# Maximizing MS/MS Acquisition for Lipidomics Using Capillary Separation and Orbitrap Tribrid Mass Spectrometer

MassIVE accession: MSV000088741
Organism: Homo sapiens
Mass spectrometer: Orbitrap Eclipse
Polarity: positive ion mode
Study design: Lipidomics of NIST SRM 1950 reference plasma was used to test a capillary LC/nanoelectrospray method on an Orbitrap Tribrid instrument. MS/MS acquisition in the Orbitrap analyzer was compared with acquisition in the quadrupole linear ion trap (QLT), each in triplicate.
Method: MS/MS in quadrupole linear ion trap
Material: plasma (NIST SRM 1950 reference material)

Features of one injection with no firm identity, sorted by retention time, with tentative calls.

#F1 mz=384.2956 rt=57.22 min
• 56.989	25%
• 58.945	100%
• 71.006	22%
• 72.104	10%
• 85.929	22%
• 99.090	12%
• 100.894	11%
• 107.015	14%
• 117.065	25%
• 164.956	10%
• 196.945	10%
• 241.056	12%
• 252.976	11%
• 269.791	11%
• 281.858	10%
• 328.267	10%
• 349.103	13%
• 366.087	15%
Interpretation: Not annotated.

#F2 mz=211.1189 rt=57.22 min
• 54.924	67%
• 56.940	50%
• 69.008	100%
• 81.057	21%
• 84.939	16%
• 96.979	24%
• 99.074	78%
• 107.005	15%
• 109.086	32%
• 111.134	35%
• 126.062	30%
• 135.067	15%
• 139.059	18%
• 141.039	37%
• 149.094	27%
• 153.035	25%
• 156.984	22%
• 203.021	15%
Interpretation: No annotation.

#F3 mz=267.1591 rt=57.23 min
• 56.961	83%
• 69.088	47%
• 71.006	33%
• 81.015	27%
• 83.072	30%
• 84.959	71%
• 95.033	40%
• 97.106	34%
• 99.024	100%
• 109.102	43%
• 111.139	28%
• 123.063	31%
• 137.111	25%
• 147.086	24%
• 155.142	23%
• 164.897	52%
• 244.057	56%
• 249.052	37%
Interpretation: Best ion formula, uncertain: C15H23O4+. Much of the strong signal is not assigned to this ion.

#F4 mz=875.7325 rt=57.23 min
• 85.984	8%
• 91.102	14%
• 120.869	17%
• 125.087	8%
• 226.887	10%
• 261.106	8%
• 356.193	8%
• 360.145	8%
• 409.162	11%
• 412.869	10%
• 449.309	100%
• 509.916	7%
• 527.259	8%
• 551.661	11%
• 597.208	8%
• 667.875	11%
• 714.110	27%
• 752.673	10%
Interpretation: Best ion formula, uncertain: C52H100NaO8+. Another ion of the same compound would help confirm this.

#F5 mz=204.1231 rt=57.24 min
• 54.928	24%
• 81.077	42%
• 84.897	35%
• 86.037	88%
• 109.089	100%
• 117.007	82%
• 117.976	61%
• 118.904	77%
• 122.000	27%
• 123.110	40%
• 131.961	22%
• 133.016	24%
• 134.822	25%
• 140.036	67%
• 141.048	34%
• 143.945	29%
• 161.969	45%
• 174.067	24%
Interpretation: Best ion formula, uncertain: C9H18NO4+.

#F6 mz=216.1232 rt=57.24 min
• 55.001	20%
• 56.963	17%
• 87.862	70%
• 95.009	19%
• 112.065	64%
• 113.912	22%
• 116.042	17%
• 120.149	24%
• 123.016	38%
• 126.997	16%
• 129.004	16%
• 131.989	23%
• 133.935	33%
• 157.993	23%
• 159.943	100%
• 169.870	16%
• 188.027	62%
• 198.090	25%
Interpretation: Best ion formula, uncertain: C10H18NO4+. Much of the strong signal is not assigned to this ion.

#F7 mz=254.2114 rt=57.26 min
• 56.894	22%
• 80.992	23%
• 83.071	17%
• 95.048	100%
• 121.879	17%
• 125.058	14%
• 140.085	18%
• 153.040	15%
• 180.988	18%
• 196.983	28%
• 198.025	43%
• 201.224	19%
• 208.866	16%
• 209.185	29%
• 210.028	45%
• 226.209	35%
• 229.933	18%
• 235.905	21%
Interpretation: Best ion formula, uncertain: C15H28NO2+. Much of the strong signal is not assigned to this ion.

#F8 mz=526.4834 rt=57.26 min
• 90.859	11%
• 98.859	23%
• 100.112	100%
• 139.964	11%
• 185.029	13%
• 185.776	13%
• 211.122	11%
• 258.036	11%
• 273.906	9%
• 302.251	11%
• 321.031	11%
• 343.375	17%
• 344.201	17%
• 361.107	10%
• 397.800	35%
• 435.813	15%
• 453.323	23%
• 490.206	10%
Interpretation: Best ion formula, uncertain: C32H64NO4+.

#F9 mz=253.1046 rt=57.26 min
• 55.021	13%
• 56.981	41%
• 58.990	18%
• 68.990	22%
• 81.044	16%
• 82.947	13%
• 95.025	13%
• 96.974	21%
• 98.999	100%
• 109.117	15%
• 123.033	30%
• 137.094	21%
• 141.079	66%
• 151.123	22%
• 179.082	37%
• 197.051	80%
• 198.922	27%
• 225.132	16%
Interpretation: No annotation.

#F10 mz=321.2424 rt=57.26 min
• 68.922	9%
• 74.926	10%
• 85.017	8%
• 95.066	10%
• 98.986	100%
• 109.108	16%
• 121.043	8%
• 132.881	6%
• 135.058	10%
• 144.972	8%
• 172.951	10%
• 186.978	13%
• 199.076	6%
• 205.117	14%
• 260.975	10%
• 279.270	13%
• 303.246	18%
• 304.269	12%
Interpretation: Best ion formula, uncertain: C20H33O3+. Much of the strong signal is not assigned to this ion.

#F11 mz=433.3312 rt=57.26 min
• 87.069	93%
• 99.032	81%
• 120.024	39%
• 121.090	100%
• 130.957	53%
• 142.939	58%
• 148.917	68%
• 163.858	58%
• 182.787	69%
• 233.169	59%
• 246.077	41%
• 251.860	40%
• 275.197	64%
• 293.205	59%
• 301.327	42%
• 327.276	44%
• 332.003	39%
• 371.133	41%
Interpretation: Best ion formula, uncertain: C27H45O4+. Much of the strong signal is not assigned to this ion.

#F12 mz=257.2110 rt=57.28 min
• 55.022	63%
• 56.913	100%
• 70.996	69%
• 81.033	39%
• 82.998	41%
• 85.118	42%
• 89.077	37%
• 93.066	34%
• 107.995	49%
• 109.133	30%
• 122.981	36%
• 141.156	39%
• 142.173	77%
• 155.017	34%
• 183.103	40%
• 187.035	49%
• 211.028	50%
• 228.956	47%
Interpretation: No confident match or formula.

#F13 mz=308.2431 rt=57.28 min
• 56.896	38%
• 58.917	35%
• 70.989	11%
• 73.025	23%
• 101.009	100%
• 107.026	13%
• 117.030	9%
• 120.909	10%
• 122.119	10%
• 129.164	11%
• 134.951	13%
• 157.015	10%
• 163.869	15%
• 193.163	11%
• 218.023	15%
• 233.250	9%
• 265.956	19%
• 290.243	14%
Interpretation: Unassigned.

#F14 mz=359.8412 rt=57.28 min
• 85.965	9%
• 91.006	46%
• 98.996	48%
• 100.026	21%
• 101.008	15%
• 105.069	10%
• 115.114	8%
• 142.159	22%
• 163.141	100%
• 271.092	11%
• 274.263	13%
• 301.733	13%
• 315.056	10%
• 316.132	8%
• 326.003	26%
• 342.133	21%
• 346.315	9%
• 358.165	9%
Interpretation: Unassigned.

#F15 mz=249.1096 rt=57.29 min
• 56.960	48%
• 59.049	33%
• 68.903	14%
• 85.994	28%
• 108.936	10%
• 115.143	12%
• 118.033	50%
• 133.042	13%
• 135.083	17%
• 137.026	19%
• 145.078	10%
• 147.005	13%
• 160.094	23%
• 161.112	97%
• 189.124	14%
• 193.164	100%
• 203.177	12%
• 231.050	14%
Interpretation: Best ion formula, uncertain: C12H18NaO4+. Much of the strong signal is not assigned to this ion.

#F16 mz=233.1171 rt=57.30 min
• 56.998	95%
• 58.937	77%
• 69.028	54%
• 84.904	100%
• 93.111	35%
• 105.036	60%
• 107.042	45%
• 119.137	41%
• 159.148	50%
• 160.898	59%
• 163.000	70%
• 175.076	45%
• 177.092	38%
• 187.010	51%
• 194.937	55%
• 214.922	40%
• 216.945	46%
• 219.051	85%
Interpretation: Best ion formula, uncertain: C14H17O3+. Another ion of the same compound would help confirm this. Much of the strong signal is not assigned to this ion.

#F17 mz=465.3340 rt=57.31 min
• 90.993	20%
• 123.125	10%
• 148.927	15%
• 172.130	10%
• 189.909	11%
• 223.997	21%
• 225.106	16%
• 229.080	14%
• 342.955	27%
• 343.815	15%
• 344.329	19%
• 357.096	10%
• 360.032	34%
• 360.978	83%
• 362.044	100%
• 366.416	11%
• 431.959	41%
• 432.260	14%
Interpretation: Best ion formula, uncertain: C26H50KO4+. Another ion of the same compound would help confirm this. Much of the strong signal is not assigned to this ion.

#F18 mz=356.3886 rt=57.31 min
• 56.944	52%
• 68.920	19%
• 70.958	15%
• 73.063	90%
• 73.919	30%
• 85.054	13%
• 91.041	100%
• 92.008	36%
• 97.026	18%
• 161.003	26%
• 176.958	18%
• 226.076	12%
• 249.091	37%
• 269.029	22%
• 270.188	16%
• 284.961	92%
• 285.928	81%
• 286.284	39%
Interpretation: Best ion formula, uncertain: C23H50NO+. Much of the strong signal is not assigned to this ion.

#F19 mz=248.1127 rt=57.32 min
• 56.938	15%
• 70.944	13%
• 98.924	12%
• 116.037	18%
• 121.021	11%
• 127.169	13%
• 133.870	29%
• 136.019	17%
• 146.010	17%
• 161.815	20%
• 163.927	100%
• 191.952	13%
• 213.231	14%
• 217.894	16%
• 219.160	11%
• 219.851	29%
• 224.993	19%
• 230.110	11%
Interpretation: Not annotated.

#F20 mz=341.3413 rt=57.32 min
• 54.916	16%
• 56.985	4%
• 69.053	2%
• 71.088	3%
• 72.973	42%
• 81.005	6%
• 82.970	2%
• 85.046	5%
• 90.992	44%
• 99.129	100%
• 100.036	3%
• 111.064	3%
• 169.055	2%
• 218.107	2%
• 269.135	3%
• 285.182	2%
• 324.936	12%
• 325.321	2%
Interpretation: Best ion formula, uncertain: C22H45O2+. Much of the strong signal is not assigned to this ion.

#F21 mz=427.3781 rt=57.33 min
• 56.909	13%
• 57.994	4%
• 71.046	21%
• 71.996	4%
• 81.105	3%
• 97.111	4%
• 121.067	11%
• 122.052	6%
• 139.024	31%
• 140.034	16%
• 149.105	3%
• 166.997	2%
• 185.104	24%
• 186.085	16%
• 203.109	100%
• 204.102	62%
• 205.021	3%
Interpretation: Composition C26H51O4+; not identified further. A better scan would help confirm this. Much of the strong signal is not assigned to this ion.

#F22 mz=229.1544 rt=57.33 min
• 42.904	2%
• 55.000	10%
• 57.024	3%
• 69.075	20%
• 72.972	2%
• 83.110	7%
• 88.059	7%
• 100.125	100%
• 104.976	4%
• 108.030	8%
• 109.136	4%
• 111.121	3%
• 114.152	10%
• 115.013	8% [C3H3N2O3+ (C8H18 lost)]
• 142.029	3%
• 150.996	8%
• 155.001	3%
• 200.922	2%
Interpretation: Best ion formula, uncertain: C11H21N2O3+. A better scan would help confirm this.

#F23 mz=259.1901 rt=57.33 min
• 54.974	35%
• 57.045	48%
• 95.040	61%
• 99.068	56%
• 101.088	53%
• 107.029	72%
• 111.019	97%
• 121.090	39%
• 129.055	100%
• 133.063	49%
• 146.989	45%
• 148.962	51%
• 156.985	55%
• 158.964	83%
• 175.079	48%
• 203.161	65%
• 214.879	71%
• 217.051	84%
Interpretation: No confident match or formula.

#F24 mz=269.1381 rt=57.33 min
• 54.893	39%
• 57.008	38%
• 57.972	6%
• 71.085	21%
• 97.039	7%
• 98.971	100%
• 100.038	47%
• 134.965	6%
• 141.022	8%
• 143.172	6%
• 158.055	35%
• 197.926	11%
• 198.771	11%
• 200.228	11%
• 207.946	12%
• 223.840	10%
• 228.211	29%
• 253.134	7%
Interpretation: No annotation.

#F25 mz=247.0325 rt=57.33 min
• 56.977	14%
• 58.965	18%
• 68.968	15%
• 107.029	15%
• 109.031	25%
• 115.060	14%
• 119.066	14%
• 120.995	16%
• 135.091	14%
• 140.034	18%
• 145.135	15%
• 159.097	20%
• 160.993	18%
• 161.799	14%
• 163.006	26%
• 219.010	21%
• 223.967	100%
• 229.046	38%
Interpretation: No annotation.
